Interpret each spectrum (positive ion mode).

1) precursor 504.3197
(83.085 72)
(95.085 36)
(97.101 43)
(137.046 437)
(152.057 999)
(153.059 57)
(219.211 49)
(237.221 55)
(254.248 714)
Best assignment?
Small ions: 137.046 C5H5N4O+, 83.085 C6H11+. Tentative formulas, best first: C26H42N5O5+ (94% of fragment height); C26H50NO4S2+ (94% of fragment height). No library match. Observed at 14.2 min.

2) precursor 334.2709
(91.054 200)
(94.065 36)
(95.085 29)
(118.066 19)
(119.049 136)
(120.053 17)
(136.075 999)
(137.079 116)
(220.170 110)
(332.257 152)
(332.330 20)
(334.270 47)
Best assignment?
Tentative formulas, best first: C16H36N3O4+ (85% of fragment height). Assuming C16H36N3O4+: fragments: 220.170 C14H22NO+, 136.075 C8H10NO+, 119.049 C8H7O+, 91.054 C7H7+. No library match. Observed at 14.5 min.

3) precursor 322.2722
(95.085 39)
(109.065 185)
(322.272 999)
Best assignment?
[M+Na]+ of C18H37NO2; probably Palmitoylethanolamide, CCCCCCCCCCCCCCCC(=O)NCCO or a near isomer. This ion alone may not settle the call. Confidence 0.71. Observed at 14.6 min.
Assigned peaks: 322.272: C18H37NNaO2+ (precursor) | 109.065: C7H9O+ | 95.085: C7H11+

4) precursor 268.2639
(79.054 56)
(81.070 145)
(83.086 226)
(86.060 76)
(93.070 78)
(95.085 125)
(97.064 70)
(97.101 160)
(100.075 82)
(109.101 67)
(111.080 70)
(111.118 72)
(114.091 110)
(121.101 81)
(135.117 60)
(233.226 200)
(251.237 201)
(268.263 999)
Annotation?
Probably FA 17:1 amide, C17H33NO, as [M+H]+. Confidence 0.72. Observed at 15.0 min.
Assigned peaks: 268.263: C17H34NO+ (precursor) | 251.237: C17H31O+ | 233.226: C17H29+ | 135.117: C10H15+ | 121.101: C9H13+ | 114.091: C6H12NO+ | 111.118: C8H15+ | 111.080: C7H11O+ | 109.101: C8H13+ | 100.075: C5H10NO+ | 97.101: C7H13+ | 97.064: C6H9O+ | 95.085: C7H11+ | 93.070: C7H9+ | 86.060: C4H8NO+ | 83.086: C6H11+ | 81.070: C6H9+ | 79.054: C6H7+

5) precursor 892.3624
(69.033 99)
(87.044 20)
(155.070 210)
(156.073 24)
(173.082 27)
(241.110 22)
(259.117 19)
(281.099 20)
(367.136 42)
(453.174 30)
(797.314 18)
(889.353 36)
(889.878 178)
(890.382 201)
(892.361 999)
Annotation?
Small ions: 155.070 C8H11O3+, 87.044 C4H7O2+, 69.033 C4H5O+. Formula: undetermined. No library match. Observed at 15.5 min.

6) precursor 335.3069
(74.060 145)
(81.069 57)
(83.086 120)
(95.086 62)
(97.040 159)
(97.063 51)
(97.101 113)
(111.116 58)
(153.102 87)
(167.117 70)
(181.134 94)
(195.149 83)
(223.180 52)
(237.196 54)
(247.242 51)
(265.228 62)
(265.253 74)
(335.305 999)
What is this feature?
Ion formula probably C21H39N2O+. Confidence 0.67. Observed at 16.2 min.
Assigned peaks: 335.305: C21H39N2O+ (precursor) | 265.253: C18H33O+ | 265.228: C16H29N2O+ | 247.242: C18H31+ | 237.196: C14H25N2O+ | 223.180: C13H23N2O+ | 195.149: C11H19N2O+ | 181.134: C10H17N2O+ | 167.117: C9H15N2O+ | 153.102: C8H13N2O+ | 111.116: C8H15+ | 97.101: C7H13+ | 97.040: C4H5N2O+ | 95.086: C7H11+ | 83.086: C6H11+ | 81.069: C6H9+ | 74.060: C3H8NO+
Chance of each structure for C21H38N2O [M+H]+: 2-cyano-N-octadec-9-enylacetamide, CCCCCCCCC=CCCCCCCCCNC(=O)CC#N (0.43) | N-(2-cyanoethyl)octadec-9-enamide, CCCCCCCCC=CCCCCCCCC(=O)NCCC#N (0.11) | something else (0.46)

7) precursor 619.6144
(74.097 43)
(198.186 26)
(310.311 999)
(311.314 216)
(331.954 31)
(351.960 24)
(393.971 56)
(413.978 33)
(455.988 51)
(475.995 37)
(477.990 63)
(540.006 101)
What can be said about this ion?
Ion formula probably C40H79N2O2+. This scan alone may not settle the call. Confidence 0.69. Observed at 16.5 min.
Assigned peaks: 310.311: C20H40NO+ | 74.097: C4H12N+

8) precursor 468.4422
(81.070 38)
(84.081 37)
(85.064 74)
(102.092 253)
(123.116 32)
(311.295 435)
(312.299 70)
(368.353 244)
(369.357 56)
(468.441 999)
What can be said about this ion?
[M+H]+ of C29H57NO3; a weak lead is CCCCCCCCCCCCCCCCCC(=O)OCCN1C(C)(C)CC(O)CC1(C)C or something close to it. Class: Fatty Acyls. Confidence 0.59. Observed at 16.7 min.
Assigned peaks: 468.441: C29H58NO3+ (precursor) | 368.353: C23H46NO2+ | 311.295: C20H39O2+ | 123.116: C9H15+ | 102.092: C5H12NO+ | 85.064: C5H9O+ | 84.081: C5H10N+ | 81.070: C6H9+
Chance of each structure for C29H57NO3 [M+H]+: CCCCCCCCCCCCCCCCCC(=O)OCCN1C(C)(C)CC(O)CC1(C)C (0.59) | something else (0.41)

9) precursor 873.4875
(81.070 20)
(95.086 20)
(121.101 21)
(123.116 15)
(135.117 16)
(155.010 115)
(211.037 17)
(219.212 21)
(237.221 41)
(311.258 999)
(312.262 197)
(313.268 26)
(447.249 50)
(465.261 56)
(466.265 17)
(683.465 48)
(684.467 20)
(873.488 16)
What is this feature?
C41H79O15P2+; most likely C41H78O15P2 as [M+H]+. No structure assigned. Confidence 0.78. Observed at 17.0 min.
Assigned peaks: 873.488: C41H79O15P2+ (precursor) | 683.465: C38H68O8P+ | 447.249: C22H40O7P+ | 311.258: C19H35O3+ | 237.221: C16H29O+ | 155.010: C3H8O5P+
Chance of each structure for C41H78O15P2 [M+H]+: CCCCCCC=CCCCCCCCC(=O)OCC(O)COP(=O)(O)OCC(O)COP(=O)(O)OCC(O)COC(=O)CCCCCCCC=CCCCCCC (0.20) | something else (0.80)

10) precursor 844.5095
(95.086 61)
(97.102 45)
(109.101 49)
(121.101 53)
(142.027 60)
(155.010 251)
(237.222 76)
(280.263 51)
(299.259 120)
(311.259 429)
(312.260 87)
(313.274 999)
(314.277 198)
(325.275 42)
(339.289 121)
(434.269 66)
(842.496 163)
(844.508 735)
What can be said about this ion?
Small ions: 121.101 C9H13+, 95.086 C7H11+. Formula: undetermined. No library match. Observed at 18.0 min.

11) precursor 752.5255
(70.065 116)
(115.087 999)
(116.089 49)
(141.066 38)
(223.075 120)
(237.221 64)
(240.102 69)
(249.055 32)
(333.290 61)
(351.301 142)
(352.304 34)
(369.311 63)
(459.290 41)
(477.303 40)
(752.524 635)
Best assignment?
Small ions: 115.087 C5H11N2O+, 70.065 C4H8N+. Tentative formulas, best first: C41H74N3O7S+ (95% of fragment height). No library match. Observed at 18.2 min.

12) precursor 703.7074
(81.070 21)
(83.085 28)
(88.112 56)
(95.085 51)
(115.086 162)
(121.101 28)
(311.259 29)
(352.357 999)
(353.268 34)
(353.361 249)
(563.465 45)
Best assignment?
Possibly a dimer of the ion at 352.357. Small ions: 115.086 C5H11N2O+, 95.085 C7H11+, 88.112 C5H14N+. Tentative formulas, best first: C46H91N2O2+ (74% of fragment height). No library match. Observed at 18.5 min.

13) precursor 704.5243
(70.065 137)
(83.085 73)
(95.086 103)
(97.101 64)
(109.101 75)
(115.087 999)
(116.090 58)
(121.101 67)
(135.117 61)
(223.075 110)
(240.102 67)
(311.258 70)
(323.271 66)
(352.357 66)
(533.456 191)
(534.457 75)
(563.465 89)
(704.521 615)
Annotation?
The ion is C38H75NO8P+. This scan alone may not settle the call. Observed at 18.7 min.

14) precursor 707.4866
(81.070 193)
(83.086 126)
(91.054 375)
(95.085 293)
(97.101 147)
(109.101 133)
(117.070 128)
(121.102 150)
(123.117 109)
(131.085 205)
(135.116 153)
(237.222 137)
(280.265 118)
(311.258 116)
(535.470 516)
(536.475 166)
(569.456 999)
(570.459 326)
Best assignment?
C37H72O10P+; most likely C37H71O10P as [M+H]+. No structure assigned. Class: Glycerophospholipids. Confidence 0.88. Observed at 19.4 min.
Assigned peaks: 569.456: C30H66O7P+ | 535.470: C34H63O4+ | 311.258: C19H35O3+ | 237.222: C16H29O+ | 135.116: C10H15+ | 131.085: C10H11+ | 123.117: C9H15+ | 121.102: C9H13+ | 117.070: C9H9+ | 109.101: C8H13+ | 97.101: C7H13+ | 95.085: C7H11+ | 91.054: C7H7+ | 83.086: C6H11+ | 81.070: C6H9+

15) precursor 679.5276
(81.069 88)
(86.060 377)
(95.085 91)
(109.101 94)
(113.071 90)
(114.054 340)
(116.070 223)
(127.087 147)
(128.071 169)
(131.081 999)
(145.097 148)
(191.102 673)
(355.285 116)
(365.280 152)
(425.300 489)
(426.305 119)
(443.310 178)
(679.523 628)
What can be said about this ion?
Small ions: 145.097 C6H13N2O2+, 131.081 C5H11N2O2+, 128.071 C6H10NO2+, 127.087 C6H11N2O+, 116.070 C5H10NO2+, 114.054 C5H8NO2+, 113.071 C5H9N2O+, 109.101 C8H13+, 95.085 C7H11+, 86.060 C4H8NO+, 81.069 C6H9+. Tentative formulas, best first: C39H71N2O7+ (96% of fragment height). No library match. Observed at 20.0 min.

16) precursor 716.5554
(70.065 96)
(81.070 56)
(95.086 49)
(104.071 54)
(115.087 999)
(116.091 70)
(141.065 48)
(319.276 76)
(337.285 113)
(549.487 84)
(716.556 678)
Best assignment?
Small ions: 115.087 C5H11N2O+, 104.071 C4H10NO2+, 81.070 C6H9+, 70.065 C4H8N+. Formula: undetermined. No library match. Observed at 20.6 min.

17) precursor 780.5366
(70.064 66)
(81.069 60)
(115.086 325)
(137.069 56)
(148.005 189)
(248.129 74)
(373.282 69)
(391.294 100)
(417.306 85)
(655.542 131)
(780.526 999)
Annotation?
Small ions: 115.086 C5H11N2O+, 81.069 C6H9+, 70.064 C4H8N+. Often a marker: 70.064 (proline immonium); isomers are possible. Formula: undetermined. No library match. Observed at 20.9 min.

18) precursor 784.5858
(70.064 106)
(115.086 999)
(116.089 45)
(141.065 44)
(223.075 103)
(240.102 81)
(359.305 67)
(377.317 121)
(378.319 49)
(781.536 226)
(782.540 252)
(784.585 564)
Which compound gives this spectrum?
Small ions: 115.086 C5H11N2O+, 70.064 C4H8N+. Formula: undetermined. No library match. Observed at 21.0 min.

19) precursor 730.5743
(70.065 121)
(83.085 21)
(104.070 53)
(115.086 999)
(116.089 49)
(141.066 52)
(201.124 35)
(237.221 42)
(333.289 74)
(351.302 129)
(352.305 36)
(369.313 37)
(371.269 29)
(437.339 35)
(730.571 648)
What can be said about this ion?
Small ions: 141.066 C6H9N2O2+, 115.086 C5H11N2O+, 104.070 C4H10NO2+, 70.065 C4H8N+. Tentative formulas, best first: C43H76N3O6+ (90% of fragment height). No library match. Observed at 21.1 min.

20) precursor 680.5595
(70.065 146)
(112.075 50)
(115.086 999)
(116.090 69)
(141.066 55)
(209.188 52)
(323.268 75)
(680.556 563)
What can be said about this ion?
Small ions: 141.066 C6H9N2O2+, 115.086 C5H11N2O+, 70.065 C4H8N+. Formula: undetermined. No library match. Observed at 21.1 min.

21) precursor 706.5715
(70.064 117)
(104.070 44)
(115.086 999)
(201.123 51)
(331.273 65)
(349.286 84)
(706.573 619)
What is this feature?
Small ions: 115.086 C5H11N2O+, 70.064 C4H8N+. Formula: undetermined. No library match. Observed at 21.1 min.

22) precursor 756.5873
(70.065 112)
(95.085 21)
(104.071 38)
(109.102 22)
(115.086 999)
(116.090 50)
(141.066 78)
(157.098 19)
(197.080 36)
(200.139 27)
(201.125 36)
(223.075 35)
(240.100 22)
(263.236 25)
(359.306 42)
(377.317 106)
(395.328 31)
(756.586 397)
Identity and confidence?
Small ions: 141.066 C6H9N2O2+, 115.086 C5H11N2O+, 70.065 C4H8N+. Formula: undetermined. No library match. Observed at 21.2 min.

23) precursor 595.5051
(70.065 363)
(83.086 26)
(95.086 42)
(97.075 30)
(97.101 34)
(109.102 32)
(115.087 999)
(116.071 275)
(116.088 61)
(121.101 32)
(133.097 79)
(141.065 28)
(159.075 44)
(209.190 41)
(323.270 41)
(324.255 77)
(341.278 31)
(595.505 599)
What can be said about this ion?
C35H67N2O5+; most likely C35H66N2O5 as [M+H]+. No structure assigned. Class: Carboxylic acids and derivatives. Confidence 0.97. Observed at 21.3 min.
Assigned peaks: 595.505: C35H67N2O5+ (precursor) | 323.270: C19H35N2O2+ | 209.190: C14H25O+ | 133.097: C5H13N2O2+ | 116.071: C5H10NO2+ | 115.087: C5H11N2O+ | 95.086: C7H11+ | 70.065: C4H8N+
Chance of each structure for C35H66N2O5 [M+H]+: CCCCCCC=CCCCCCCCC(=O)OC(CCCCCC)CCCCCCC(=O)NC(CCCN)C(=O)O (0.30) | CCCCC=CCCCCCCCC(=O)OC(CCCCCCCC)CCCCCCC(=O)NC(CCCN)C(=O)O (0.07) | something else (0.63)

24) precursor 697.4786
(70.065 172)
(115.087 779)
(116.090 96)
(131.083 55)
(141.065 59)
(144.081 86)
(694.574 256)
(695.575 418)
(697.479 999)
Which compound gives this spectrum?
Small ions: 144.081 C10H10N+, 141.065 C6H9N2O2+, 115.087 C5H11N2O+, 70.065 C4H8N+. Often a marker: 70.065 (proline immonium); isomers are possible. Formula: undetermined. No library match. Observed at 21.3 min.

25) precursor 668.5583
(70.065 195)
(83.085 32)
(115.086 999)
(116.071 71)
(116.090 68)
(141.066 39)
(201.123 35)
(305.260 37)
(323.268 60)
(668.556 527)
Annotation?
Small ions: 116.071 C5H10NO2+, 115.086 C5H11N2O+, 70.065 C4H8N+. Often a marker: 70.065 (proline immonium); isomers are possible. Tentative formulas, best first: C38H74N3O6+ (91% of fragment height). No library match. Observed at 21.4 min.

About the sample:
Source: Vibrio coralliilyticus
MS platform: impact II
Study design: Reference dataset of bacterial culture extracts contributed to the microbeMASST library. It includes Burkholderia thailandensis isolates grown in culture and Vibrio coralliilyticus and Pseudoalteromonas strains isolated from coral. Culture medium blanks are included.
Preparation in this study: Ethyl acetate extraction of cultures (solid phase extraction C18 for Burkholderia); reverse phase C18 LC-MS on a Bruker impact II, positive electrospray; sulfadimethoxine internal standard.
Sample metadata: extract: dried (lyophilized) material; material: bacterial culture from coral isolate
Repository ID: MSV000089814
